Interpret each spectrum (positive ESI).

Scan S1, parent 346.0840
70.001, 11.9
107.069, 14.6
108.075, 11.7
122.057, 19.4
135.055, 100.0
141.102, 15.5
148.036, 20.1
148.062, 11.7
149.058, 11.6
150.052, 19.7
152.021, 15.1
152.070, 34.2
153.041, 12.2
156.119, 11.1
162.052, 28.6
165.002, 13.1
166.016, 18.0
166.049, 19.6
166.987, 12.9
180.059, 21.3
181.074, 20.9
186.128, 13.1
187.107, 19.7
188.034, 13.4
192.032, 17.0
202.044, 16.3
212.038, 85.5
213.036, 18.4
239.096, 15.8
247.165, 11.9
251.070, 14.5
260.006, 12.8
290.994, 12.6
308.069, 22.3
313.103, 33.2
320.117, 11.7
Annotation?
C16H16N3O4S+; most likely C16H15N3O4S as [M+H]+. No structure assigned. A better scan would help confirm this. (p = 0.71). Retention time: 2.5 min.
Peak assignments: 135.055 C7H7N2O+; 152.070 C8H10NO2+; 166.016 C4H8NO4S+; 166.049 C8H8NO3+; 180.059 C8H10N3S+; 181.074 C12H9N2+; 186.128 C13H16N+; 188.034 C10H6NO3+; 192.032 C6H10NO4S+; 212.038 C9H10NO3S+; 213.036 C13H9OS+; 308.069 C13H14N3O4S+ loss of C3H2

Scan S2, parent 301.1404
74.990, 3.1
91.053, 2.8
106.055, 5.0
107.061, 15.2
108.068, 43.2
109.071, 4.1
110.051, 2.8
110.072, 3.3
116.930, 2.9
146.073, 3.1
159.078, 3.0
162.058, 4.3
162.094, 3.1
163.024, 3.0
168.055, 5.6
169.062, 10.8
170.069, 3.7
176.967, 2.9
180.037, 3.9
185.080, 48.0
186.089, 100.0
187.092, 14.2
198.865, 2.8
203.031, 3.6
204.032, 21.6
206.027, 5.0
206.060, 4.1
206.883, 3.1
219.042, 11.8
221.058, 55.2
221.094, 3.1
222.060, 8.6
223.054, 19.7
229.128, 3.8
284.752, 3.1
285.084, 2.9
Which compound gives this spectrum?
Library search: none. No confident formula. Retention time: 0.8 min.

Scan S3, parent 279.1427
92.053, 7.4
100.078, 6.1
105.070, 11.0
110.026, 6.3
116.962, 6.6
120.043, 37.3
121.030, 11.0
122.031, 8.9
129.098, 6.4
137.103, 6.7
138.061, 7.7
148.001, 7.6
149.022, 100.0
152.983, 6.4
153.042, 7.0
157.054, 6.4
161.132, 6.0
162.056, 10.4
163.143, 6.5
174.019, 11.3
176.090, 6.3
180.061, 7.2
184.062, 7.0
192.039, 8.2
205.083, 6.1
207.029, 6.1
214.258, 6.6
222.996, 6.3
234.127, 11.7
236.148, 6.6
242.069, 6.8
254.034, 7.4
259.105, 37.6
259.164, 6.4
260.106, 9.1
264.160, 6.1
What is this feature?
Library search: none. No confident formula. Low-mass fragments fit 161.132 C12H17+, 105.070 C8H9+. Retention time: 2.6 min.

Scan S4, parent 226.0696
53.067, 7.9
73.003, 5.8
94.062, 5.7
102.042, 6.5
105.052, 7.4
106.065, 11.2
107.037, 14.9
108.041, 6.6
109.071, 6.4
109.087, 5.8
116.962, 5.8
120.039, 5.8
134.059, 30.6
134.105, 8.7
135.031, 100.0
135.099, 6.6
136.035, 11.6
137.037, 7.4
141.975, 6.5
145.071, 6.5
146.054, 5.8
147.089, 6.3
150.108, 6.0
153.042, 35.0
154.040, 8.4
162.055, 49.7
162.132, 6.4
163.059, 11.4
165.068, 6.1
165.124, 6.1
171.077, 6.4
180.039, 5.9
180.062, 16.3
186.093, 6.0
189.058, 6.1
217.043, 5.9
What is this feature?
Ion formula probably C10H12NO5+. (p = 0.53). Retention time: 0.7 min.
Peak assignments: 106.065 C7H8N+; 134.059 C8H8NO+ loss of C2H4O4; 141.975 C4NO5+ loss of C6H12; 162.055 C9H8NO2+ loss of CH2O2 + H2O

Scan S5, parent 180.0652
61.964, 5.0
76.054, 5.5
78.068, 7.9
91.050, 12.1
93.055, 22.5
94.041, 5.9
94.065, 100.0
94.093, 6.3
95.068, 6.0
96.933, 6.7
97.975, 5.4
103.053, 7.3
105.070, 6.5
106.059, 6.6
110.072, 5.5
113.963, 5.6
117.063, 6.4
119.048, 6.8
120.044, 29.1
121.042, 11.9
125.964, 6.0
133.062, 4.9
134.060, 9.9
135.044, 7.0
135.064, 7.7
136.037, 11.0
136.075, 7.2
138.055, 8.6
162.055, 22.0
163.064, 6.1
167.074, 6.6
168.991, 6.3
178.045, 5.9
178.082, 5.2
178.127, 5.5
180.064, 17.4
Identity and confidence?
Tentatively 4-Acetamidobenzoic acid, CC(=O)Nc1ccc(C(=O)O)cc1 (C9H9NO3, [M+H]+). (p = 0.56). Retention time: 2.5 min.
Structure candidates for C9H9NO3 [M+H]+, most likely first: 0.56 4-Acetamidobenzoic acid, CC(=O)Nc1ccc(C(=O)O)cc1; 0.44 other
Peak assignments: 94.065 C6H8N+ loss of C3H2O3; 103.053 C8H7+ loss of CH3NO3; 105.070 C8H9+ loss of CHNO3; 119.048 C8H7O+ loss of CH3NO2; 120.044 C7H6NO+ loss of C2H4O2; 134.060 C8H8NO+ loss of CH2O2; 135.044 C8H7O2+ loss of CH3NO; 136.075 C8H10NO+ loss of CO2; 138.055 C7H8NO2+ loss of C2H2O; 162.055 C9H8NO2+ loss of H2O; 180.064 C9H10NO3+ precursor

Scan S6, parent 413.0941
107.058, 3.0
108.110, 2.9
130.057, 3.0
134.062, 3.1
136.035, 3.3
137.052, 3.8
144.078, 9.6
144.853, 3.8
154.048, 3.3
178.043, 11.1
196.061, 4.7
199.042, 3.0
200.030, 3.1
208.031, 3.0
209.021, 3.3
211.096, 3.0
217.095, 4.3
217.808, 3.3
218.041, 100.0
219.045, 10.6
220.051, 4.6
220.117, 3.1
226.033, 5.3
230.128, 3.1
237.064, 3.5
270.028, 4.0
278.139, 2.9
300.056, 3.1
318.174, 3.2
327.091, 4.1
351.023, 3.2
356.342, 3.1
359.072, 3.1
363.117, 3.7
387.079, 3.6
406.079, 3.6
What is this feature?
Ion formula C18H18N2NaO8+; adduct and structure open. A better scan would help confirm this. (p = 0.93). Retention time: 2.1 min.
Peak assignments: 144.078 C8H11NNa+; 196.061 C9H10NO4+; 218.041 C9H9NNaO4+; 226.033 C9H8NO6+

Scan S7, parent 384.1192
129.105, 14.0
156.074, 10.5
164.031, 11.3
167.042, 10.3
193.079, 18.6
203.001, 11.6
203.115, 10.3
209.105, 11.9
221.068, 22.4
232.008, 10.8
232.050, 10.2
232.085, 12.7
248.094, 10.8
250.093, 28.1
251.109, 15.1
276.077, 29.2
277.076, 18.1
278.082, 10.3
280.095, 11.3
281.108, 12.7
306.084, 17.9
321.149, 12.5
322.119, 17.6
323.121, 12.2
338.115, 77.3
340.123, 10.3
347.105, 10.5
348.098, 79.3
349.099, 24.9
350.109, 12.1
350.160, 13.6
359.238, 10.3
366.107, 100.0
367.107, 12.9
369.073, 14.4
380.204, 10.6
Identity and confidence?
C19H18N3O6+; most likely C19H17N3O6 as [M+H]+. No structure assigned. (p = 0.74). Retention time: 1.4 min.
Structure candidates for C19H17N3O6 [M+H]+, most likely first: 0.39 COc1ccc(-c2ccc(C(=O)O)c(CO)c2)n2nc(C3(C(=O)O)CC3)nc12; 0.61 other
Peak assignments: 209.105 C14H13N2+; 221.068 C14H9N2O+; 232.085 C15H10N3+; 276.077 C16H10N3O2+; 278.082 C17H12NO3+; 280.095 C17H14NO3+; 306.084 C17H12N3O3+ loss of C2H6O3; 322.119 C18H16N3O3+ loss of CH2O3; 348.098 C19H14N3O4+ loss of 2 H2O; 366.107 C19H16N3O5+ loss of H2O

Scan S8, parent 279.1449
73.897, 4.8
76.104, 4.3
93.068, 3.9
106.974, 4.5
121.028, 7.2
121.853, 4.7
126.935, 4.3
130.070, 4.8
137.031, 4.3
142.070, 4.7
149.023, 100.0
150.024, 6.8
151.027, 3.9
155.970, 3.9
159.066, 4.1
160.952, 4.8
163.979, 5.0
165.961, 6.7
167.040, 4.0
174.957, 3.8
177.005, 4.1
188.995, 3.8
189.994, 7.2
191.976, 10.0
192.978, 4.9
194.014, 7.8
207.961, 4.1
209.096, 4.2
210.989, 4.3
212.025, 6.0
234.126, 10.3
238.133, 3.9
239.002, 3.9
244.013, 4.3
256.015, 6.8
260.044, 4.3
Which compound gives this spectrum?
Ion formula probably C13H19N4O3+. The call may need more than this one scan. (p = 0.51). Retention time: 1.5 min.
Peak assignments: 121.028 C7H5O2+; 149.023 C8H5O3+; 159.066 C8H7N4+

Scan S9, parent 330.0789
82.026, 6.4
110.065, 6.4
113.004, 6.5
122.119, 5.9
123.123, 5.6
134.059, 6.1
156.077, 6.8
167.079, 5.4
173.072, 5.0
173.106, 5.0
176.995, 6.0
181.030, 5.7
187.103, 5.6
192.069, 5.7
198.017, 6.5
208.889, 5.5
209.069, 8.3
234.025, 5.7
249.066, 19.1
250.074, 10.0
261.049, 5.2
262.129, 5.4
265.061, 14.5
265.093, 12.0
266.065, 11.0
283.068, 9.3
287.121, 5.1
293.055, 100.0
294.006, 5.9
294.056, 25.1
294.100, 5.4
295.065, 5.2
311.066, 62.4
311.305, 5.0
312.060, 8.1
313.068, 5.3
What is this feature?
Ion formula probably C16H13N2O6+. What was isolated is the M+1 isotope of that ion. (p = 0.70). Retention time: 1.1 min.

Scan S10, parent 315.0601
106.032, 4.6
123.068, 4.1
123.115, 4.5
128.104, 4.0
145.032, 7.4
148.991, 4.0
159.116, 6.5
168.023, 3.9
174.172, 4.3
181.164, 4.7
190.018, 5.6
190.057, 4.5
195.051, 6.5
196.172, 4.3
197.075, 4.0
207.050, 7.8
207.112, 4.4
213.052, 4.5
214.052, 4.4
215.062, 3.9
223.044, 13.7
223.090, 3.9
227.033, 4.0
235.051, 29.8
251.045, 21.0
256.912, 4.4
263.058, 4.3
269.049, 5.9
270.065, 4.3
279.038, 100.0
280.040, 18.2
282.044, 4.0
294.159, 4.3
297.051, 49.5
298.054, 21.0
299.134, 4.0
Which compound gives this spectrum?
Ion formula probably C15H11N2O6+. A better scan would help confirm this. (p = 0.89). Retention time: 2.3 min.
Peak assignments: 213.052 C13H9O3+; 227.033 C13H7O4+ loss of C2H4N2O2; 297.051 C15H9N2O5+ loss of H2O

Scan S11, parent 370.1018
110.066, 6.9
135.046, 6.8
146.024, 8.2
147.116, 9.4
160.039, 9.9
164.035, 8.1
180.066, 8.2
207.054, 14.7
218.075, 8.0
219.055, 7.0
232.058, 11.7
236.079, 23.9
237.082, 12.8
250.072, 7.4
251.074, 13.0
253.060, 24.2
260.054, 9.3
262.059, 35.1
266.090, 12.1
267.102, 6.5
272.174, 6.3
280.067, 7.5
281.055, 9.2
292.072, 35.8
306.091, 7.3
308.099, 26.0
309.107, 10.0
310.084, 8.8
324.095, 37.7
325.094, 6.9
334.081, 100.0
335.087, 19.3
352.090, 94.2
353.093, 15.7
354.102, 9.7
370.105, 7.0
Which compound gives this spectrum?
Ion formula probably C18H16N3O6+. (p = 0.80). Retention time: 2.6 min.
Peak assignments: 160.039 C9H6NO2+; 164.035 C8H6NO3+; 180.066 C9H10NO3+; 207.054 C13H7N2O+; 232.058 C12H10NO4+; 236.079 C14H10N3O+; 250.072 C12H12NO5+; 253.060 C14H9N2O3+; 260.054 C13H10NO5+; 262.059 C15H8N3O2+; 266.090 C15H12N3O2+; 267.102 C17H15O3+; 281.055 C15H9N2O4+ loss of C3H7NO2; 292.072 C16H10N3O3+ loss of C2H6O3; 324.095 C17H14N3O4+ loss of CH2O2; 334.081 C18H12N3O4+ loss of 2 H2O; 352.090 C18H14N3O5+ loss of H2O; 370.105 C18H16N3O6+ precursor

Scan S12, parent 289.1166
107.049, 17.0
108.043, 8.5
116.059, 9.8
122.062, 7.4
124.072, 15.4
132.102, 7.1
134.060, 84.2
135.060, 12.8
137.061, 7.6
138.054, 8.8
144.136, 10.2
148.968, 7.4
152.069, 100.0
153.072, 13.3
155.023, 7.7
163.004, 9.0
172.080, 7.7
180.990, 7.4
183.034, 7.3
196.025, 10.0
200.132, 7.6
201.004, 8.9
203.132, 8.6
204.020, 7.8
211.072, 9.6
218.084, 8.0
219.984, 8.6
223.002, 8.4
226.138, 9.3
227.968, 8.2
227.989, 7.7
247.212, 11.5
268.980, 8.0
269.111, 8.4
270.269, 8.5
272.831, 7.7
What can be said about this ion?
Ion formula probably C15H17N2O4+. (p = 0.53). Retention time: 1.8 min.
Peak assignments: 107.049 C7H7O+; 108.043 C6H6NO+; 134.060 C8H8NO+; 138.054 C7H8NO2+; 152.069 C8H10NO2+

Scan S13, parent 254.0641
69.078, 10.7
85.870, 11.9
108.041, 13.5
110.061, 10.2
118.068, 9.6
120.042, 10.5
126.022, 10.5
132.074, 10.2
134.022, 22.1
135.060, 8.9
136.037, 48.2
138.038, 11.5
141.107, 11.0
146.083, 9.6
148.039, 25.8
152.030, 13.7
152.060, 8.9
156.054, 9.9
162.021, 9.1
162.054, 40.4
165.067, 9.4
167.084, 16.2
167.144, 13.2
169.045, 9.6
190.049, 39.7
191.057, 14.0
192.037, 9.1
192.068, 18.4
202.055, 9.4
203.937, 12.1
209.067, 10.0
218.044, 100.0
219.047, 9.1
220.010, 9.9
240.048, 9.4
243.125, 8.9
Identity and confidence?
Tentatively 5-(3-carboxypropanoylamino)-2-hydroxybenzoic acid, O=C(O)CCC(=O)Nc1ccc(O)c(C(=O)O)c1 (C11H11NO6, [M+H]+). A better scan would help confirm this. (p = 0.52). Retention time: 2.6 min.
Structure candidates for C11H11NO6 [M+H]+, most likely first: 0.52 5-(3-carboxypropanoylamino)-2-hydroxybenzoic acid, O=C(O)CCC(=O)Nc1ccc(O)c(C(=O)O)c1; 0.48 other
Peak assignments: 138.038 C3H8NO5+; 148.039 C8H6NO2+; 162.054 C9H8NO2+ loss of C2H4O4; 190.049 C10H8NO3+ loss of CH2O2 + H2O; 218.044 C11H8NO4+ loss of 2 H2O; 240.048 C10H10NO6+ loss of CH2

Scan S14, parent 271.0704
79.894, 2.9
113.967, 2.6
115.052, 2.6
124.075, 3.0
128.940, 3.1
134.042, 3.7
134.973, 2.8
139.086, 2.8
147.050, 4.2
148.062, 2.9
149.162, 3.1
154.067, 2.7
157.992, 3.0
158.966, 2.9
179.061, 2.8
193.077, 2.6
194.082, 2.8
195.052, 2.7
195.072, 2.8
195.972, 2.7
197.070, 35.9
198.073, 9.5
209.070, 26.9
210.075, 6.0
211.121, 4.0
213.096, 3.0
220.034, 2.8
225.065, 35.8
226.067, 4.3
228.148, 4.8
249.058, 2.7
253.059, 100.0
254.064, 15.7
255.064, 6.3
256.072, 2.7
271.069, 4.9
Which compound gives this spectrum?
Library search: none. Candidate ion formulas, none certain: C14H11N2O4+ 0.95. The first would be C14H10N2O4 as [M+H]+. Under C14H11N2O4+: fragment formulas: 253.059 C14H9N2O3+, 225.065 C13H9N2O2+, 209.070 C13H9N2O+, 197.070 C12H9N2O+. Precursor loses H2O to 253.059, CH2O2 to 225.065, C2H2O3 to 197.070. Retention time: 2.8 min.

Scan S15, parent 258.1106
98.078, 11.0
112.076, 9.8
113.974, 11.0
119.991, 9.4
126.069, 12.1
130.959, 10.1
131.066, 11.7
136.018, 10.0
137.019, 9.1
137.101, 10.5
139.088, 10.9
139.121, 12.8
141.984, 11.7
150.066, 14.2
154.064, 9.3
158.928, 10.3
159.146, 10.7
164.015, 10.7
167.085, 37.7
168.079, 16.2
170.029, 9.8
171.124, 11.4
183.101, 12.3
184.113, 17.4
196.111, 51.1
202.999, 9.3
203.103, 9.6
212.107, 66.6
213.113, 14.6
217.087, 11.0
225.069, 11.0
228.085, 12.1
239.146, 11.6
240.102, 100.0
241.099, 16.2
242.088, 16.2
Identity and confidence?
Ion formula probably C15H16NO3+. (p = 0.55). Retention time: 2.7 min.
Peak assignments: 112.076 C6H10NO+; 154.064 C11H8N+; 167.085 C13H11+ loss of C2H5NO3; 168.079 C12H10N+ loss of C3H6O3; 196.111 C14H14N+ loss of CH2O3; 212.107 C14H14NO+ loss of CH2O2; 217.087 C13H13O3+ loss of C2H3N; 240.102 C15H14NO2+ loss of H2O

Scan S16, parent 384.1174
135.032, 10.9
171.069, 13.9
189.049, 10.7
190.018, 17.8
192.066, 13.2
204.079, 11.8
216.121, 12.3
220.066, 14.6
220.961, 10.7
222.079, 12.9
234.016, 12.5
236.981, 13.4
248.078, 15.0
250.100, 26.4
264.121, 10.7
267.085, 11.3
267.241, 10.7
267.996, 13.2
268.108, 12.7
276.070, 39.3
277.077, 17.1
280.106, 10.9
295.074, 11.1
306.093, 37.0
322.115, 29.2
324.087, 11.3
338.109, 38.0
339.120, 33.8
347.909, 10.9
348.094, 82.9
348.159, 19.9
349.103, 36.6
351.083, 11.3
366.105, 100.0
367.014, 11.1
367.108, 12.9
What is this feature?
Ion formula probably C19H18N3O6+. (p = 0.56). Retention time: 1.9 min.
Structure candidates for C19H17N3O6 [M+H]+, most likely first: 0.39 COc1ccc(-c2ccc(C(=O)O)c(CO)c2)n2nc(C3(C(=O)O)CC3)nc12; 0.61 other
Peak assignments: 189.049 C6H9N2O5+; 192.066 C10H10NO3+; 204.079 C15H10N+; 267.085 C13H15O6+; 268.108 C15H14N3O2+; 280.106 C16H14N3O2+; 324.087 C18H14NO5+ loss of CH4N2O; 338.109 C18H16N3O4+ loss of CH2O2; 348.094 C19H14N3O4+ loss of 2 H2O; 366.105 C19H16N3O5+ loss of H2O

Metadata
Organisms in the study include: Homo sapiens, Rattus norvegicus
Mass spectrometer: maXis
Preparation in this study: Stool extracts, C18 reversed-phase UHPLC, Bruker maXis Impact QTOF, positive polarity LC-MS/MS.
Material: stool
Method: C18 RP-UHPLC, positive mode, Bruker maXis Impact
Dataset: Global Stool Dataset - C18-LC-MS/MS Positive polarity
Tags: Stool
Repository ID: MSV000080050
